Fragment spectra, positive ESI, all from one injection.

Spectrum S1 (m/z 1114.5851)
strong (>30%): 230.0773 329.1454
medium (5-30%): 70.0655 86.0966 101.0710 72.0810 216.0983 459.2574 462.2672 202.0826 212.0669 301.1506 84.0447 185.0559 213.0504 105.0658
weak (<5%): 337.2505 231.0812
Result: Small ions: 101.0710 C4H9N2O+, 86.0966 C5H12N+, 84.0447 C4H6NO+, 72.0810 C4H10N+, 70.0655 C4H8N+. Possible markers: 86.0966 (leucine or isoleucine immonium), 70.0655 (proline immonium). RT 189 s.

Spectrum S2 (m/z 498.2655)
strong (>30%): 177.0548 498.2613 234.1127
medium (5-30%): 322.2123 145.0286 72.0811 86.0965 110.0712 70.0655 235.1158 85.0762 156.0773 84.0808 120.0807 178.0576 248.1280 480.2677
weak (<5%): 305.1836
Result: Small ions: 120.0807 C8H10N+, 86.0965 C5H12N+, 85.0762 C4H9N2+, 84.0808 C5H10N+, 72.0811 C4H10N+, 70.0655 C4H8N+. Possible markers: 86.0965 (leucine or isoleucine immonium). RT 156 s.

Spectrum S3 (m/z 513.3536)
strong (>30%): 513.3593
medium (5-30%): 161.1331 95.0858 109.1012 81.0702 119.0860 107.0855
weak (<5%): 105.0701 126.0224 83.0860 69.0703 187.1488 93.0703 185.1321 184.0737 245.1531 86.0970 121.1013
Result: Small ions: 161.1331 C12H17+, 121.1013 C9H13+, 119.0860 C9H11+, 109.1012 C8H13+, 107.0855 C8H11+, 105.0701 C8H9+, 95.0858 C7H11+, 93.0703 C7H9+, 86.0970 C5H12N+, 83.0860 C6H11+, 81.0702 C6H9+, 69.0703 C5H9+. Candidate ion formulas, none certain: C27H49N2O7+ 0.21. RT 262 s.

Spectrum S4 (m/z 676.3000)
strong (>30%): 367.2094 120.0808 [C8H10N+]
medium (5-30%): 333.0622 207.1134 [C11H15N2O2+] 249.1233 [C13H17N2O3+] 277.1172 86.0965 [C5H12N+] 235.1079 [C12H15N2O3+] 536.2353 [C24H34N5O9+] 166.0865 [C9H12NO2+] 346.1407 [C17H20N3O5+] 70.0656 [C4H8N+]
weak (<5%): 365.1950 121.0843 313.1537
Result: Ion formula probably C35H42N5O9+. (p = 0.55). RT 186 s.
Candidates for C35H41N5O9 [M+H]+, with the chance of each: NC(Cc1ccccc1)C(=O)NC(CCC(=O)O)C(=O)NC(CO)C(=O)NC(Cc1ccccc1)C(=O)NC(Cc1ccccc1)C(=O)O (in silico): 0.10; something else: 0.90

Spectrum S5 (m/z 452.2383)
strong (>30%): 146.0812 [C6H12NO3+] 86.0966 [C5H12N+] 259.1649 [C12H23N2O4+] 100.0757 [C5H10NO+]
medium (5-30%): 70.0655 [C4H8N+] 120.0810 [C8H10N+] 72.0812 [C4H10N+] 84.0810 [C5H10N+] 260.1679 213.1600 [C11H21N2O2+] 110.0712 [C5H8N3+] 287.1591 [C13H23N2O5+] 84.0447 [C4H6NO+] 147.0845 241.1548 [C12H21N2O3+]
weak (<5%): 130.0865 [C6H12NO2+] 129.1022 [C6H13N2O+] 156.0652 [C7H10NO3+]
Result: Ion C22H34N3O7+, likely [M+H]+ of C22H33N3O7; structure open. Likely class: Carboxylic acids and derivatives. (p = 0.88). RT 151 s.

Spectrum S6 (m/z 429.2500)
strong (>30%): 133.0649 [C9H9O+] 126.0218
medium (5-30%): 159.1166 [C12H15+] 353.2465 81.0701 [C6H9+] 121.1012 [C9H13+] 95.0855 [C7H11+] 109.1012 [C8H13+] 371.2575 147.1164 [C11H15+] 133.1013 [C10H13+] 145.1011 [C11H13+] 411.2879 135.1163 [C10H15+] 161.1326 [C12H17+] 119.0856 [C9H11+] 93.0697 [C7H9+] 107.0854 [C8H11+]
Result: Ion formula probably C22H37O8+. A better scan would help confirm this. (p = 0.71). RT 242 s.

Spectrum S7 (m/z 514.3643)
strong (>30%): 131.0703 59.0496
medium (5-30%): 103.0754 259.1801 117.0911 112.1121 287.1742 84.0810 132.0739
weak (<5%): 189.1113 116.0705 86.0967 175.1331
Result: Small ions: 112.1121 C7H14N+, 84.0810 C5H10N+, 59.0496 C3H7O+. Candidate ion formulas, none certain: C30H48N3O4+ 0.13. RT 241 s.

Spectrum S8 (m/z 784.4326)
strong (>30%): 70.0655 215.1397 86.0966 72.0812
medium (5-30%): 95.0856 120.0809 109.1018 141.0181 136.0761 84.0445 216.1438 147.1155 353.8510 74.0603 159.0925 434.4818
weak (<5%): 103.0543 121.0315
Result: Small ions: 120.0809 C8H10N+, 109.1018 C8H13+, 95.0856 C7H11+, 86.0966 C5H12N+, 84.0445 C4H6NO+, 74.0603 C3H8NO+, 72.0812 C4H10N+, 70.0655 C4H8N+. Possible markers: 120.0809 (phenylalanine immonium), 86.0966 (leucine or isoleucine immonium), 70.0655 (proline immonium). RT 194 s.

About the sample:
Organism: Mus musculus
Acquired on: Q Exactive
Preparation in this study: Fecal samples extracted and analysed by C18 reversed-phase UHPLC on a Thermo Q Exactive, positive-mode LC-MS/MS.
Strain: C57BL/6N
Treatment: control (no sleep disruption)
Method: C18 RP UHPLC, Q Exactive, positive mode
Latitude and longitude as deposited: 42.06 N, 87.67 W
Material: feces
Time: day 4 of sleep disruption
Medium: regular chow diet
Project: ONR MouseStudy
Repository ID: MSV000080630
